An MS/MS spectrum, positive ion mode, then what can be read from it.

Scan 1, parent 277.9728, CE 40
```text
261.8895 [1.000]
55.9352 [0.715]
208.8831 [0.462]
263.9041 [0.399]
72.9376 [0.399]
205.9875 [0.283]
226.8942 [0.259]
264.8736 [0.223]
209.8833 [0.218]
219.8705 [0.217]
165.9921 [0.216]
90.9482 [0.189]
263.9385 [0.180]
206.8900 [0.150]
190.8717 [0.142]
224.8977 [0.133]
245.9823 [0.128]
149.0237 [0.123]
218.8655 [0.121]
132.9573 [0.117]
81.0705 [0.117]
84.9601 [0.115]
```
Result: Reads as inorganic or metal-containing ion. The spectrum may be mixed. It comes off at 2.5 min.

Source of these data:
Sample origin: Triticum aestivum
Instrument: Thermo Q Exactive HF-X Orbitrap
Material: grain
Strain: Zhengmai 7698
Method: positive polarity, C18
Extract: 80% methanol
Sample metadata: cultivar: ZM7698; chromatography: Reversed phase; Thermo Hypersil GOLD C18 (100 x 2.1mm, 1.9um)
Title: Comparative untargeted metabolomics analysis the wheat grains in cultivars zhengmai 7698 and zhoumai 22
